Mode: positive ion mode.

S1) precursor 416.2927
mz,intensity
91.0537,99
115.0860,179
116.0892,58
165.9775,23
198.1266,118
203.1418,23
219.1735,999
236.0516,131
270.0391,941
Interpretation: Low-mass fragments fit 115.0860 C5H11N2O+, 91.0537 C7H7+. No formula scored well. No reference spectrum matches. RT = 601 s

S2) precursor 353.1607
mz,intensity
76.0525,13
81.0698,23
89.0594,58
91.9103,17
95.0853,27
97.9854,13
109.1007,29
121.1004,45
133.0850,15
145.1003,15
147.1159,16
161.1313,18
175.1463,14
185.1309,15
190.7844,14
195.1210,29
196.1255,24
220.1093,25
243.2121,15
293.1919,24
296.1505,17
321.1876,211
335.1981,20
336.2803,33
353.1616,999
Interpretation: Low-mass fragments fit 161.1313 C12H17+, 147.1159 C11H15+, 145.1003 C11H13+, 133.0850 C6H13O3+, 121.1004 C9H13+, 109.1007 C8H13+, 95.0853 C7H11+, 89.0594 C4H9O2+, 81.0698 C6H9+. Commonly read as 89.0594 (polyethylene glycol unit), though other structures fit. No formula scored well. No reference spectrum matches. RT = 602 s

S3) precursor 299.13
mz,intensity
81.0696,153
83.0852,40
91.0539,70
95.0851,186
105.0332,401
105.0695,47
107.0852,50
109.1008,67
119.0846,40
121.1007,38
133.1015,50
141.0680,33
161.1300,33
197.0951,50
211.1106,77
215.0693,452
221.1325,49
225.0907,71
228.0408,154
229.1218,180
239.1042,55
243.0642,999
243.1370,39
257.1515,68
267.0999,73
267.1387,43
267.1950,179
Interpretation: Low-mass fragments fit 109.1008 C8H13+, 95.0851 C7H11+, 91.0539 C7H7+, 81.0696 C6H9+. No formula scored well. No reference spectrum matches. RT = 603 s

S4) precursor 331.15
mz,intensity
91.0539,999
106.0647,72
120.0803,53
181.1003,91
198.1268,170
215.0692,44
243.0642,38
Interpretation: Low-mass fragments fit 120.0803 C8H10N+, 106.0647 C7H8N+, 91.0539 C7H7+. Commonly read as 91.0539 (benzyl or tropylium), though other structures fit. No formula scored well. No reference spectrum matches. RT = 603 s

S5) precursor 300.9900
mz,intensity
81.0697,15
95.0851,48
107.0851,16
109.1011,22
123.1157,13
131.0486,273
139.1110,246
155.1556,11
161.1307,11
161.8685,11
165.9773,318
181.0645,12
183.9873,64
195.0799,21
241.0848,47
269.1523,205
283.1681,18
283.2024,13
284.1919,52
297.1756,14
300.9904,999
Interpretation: Low-mass fragments fit 95.0851 C7H11+. No formula scored well. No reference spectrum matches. RT = 604 s

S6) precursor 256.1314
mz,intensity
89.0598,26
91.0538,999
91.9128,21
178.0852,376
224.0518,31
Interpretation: Low-mass fragments fit 91.0538 C7H7+. Commonly read as 91.0538 (benzyl or tropylium), though other structures fit. No formula scored well. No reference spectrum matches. RT = 604 s

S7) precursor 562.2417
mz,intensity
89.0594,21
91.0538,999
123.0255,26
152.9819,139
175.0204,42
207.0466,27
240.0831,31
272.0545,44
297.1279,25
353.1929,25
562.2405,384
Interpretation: Low-mass fragments fit 91.0538 C7H7+. Commonly read as 91.0538 (benzyl or tropylium), though other structures fit. No formula scored well. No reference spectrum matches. RT = 608 s

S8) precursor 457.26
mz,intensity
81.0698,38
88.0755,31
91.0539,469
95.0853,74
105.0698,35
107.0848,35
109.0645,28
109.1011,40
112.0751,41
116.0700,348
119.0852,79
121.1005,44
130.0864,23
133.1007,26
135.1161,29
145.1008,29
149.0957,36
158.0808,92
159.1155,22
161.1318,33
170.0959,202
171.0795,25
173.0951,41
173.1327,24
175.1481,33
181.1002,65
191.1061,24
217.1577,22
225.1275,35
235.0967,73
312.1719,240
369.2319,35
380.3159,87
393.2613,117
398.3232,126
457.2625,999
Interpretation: Low-mass fragments fit 170.0959 C12H12N+, 161.1318 C12H17+, 158.0808 C7H12NO3+, 149.0957 C10H13O+, 145.1008 C11H13+, 135.1161 C10H15+, 133.1007 C10H13+, 121.1005 C9H13+, 119.0852 C9H11+, 116.0700 C5H10NO2+, 112.0751 C6H10NO+, 109.1011 C8H13+, 109.0645 C7H9O+, 107.0848 C8H11+, 105.0698 C8H9+, 95.0853 C7H11+, 91.0539 C7H7+, 88.0755 C4H10NO+, 81.0698 C6H9+. Commonly read as 91.0539 (benzyl or tropylium), though other structures fit. No formula scored well. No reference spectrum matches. RT = 609 s

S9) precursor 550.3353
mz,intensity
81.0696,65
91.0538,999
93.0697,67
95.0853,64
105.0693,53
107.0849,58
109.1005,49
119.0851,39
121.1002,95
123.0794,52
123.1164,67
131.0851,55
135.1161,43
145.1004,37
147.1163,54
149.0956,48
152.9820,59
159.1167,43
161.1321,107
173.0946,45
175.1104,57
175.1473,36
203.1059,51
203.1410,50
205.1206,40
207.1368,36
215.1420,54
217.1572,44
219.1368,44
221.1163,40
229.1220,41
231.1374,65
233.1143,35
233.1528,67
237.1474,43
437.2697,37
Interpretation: Low-mass fragments fit 161.1321 C12H17+, 147.1163 C11H15+, 131.0851 C10H11+, 123.1164 C9H15+, 123.0794 C8H11O+, 121.1002 C9H13+, 107.0849 C8H11+, 105.0693 C8H9+, 95.0853 C7H11+, 93.0697 C7H9+, 91.0538 C7H7+, 81.0696 C6H9+. Commonly read as 91.0538 (benzyl or tropylium), though other structures fit. No formula scored well. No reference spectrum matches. RT = 610 s

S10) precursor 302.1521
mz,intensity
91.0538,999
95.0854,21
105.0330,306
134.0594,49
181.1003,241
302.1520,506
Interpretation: Low-mass fragments fit 91.0538 C7H7+. Commonly read as 91.0538 (benzyl or tropylium), though other structures fit. No formula scored well. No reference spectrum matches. RT = 612 s

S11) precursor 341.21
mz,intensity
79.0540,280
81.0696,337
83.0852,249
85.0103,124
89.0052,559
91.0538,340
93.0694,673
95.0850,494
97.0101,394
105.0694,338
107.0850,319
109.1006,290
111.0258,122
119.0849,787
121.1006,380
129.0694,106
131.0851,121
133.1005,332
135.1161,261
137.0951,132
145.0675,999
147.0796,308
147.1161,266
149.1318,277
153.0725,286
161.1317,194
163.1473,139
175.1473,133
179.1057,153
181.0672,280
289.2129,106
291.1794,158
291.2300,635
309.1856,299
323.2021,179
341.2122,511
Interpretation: Low-mass fragments fit 163.1473 C12H19+, 161.1317 C12H17+, 149.1318 C11H17+, 147.1161 C11H15+, 137.0951 C9H13O+, 135.1161 C10H15+, 133.1005 C10H13+, 131.0851 C10H11+, 129.0694 C10H9+, 121.1006 C9H13+, 119.0849 C9H11+, 109.1006 C8H13+, 107.0850 C8H11+, 105.0694 C8H9+, 95.0850 C7H11+, 93.0694 C7H9+, 91.0538 C7H7+, 83.0852 C6H11+, 81.0696 C6H9+, 79.0540 C6H7+. Commonly read as 91.0538 (benzyl or tropylium), though other structures fit. No formula scored well. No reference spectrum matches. RT = 613 s

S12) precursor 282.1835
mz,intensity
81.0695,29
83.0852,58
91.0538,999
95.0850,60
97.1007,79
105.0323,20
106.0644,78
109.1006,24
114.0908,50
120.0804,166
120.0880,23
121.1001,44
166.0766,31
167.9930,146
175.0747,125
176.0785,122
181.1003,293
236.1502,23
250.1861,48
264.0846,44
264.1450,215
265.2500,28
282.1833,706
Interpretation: Low-mass fragments fit 120.0804 C8H10N+, 114.0908 C6H12NO+, 106.0644 C7H8N+, 97.1007 C7H13+, 95.0850 C7H11+, 91.0538 C7H7+, 83.0852 C6H11+. Commonly read as 120.0804 (phenylalanine immonium), 91.0538 (benzyl or tropylium), though other structures fit. No formula scored well. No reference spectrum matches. RT = 618 s

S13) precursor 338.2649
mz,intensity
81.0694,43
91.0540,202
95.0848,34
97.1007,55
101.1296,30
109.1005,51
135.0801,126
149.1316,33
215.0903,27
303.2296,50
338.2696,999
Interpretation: Low-mass fragments fit 135.0801 C9H11O+, 109.1005 C8H13+, 97.1007 C7H13+, 95.0848 C7H11+, 91.0540 C7H7+, 81.0694 C6H9+. Commonly read as 91.0540 (benzyl or tropylium), though other structures fit. No formula scored well. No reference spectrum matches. RT = 621 s

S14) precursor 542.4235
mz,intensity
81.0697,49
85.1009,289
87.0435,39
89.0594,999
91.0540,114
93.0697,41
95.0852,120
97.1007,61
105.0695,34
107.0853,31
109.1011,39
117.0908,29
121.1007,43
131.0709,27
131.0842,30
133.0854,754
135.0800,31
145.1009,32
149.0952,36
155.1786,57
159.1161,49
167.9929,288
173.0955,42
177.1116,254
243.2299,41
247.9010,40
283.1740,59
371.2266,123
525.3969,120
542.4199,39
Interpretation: Low-mass fragments fit 155.1786 C11H23+, 133.0854 C6H13O3+, 97.1007 C7H13+, 95.0852 C7H11+, 91.0540 C7H7+, 89.0594 C4H9O2+, 85.1009 C6H13+. Commonly read as 133.0854 (polyethylene glycol unit), 89.0594 (polyethylene glycol unit), though other structures fit. No formula scored well. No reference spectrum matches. RT = 625 s

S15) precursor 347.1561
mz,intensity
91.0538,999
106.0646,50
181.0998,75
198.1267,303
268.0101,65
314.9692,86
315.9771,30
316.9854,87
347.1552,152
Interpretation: Low-mass fragments fit 106.0646 C7H8N+, 91.0538 C7H7+. Commonly read as 91.0538 (benzyl or tropylium), though other structures fit. No formula scored well. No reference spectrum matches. RT = 625 s

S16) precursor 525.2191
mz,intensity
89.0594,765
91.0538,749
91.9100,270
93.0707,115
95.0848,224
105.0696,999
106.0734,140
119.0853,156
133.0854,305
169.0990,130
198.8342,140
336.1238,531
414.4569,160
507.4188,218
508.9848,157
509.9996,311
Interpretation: Low-mass fragments fit 133.0854 C6H13O3+, 119.0853 C9H11+, 105.0696 C8H9+, 95.0848 C7H11+, 91.0538 C7H7+, 89.0594 C4H9O2+. Commonly read as 133.0854 (polyethylene glycol unit), 91.0538 (benzyl or tropylium), 89.0594 (polyethylene glycol unit), though other structures fit. No formula scored well. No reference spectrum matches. RT = 633 s

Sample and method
Source given for the study: environmental samples
Instrument: Q Exactive
Extract: solid phase extraction (PPL), methanol
Setting: Amazon rain-forest soil
Material: soil dissolved organic matter
Method: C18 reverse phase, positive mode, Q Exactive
Study: Soil DOM
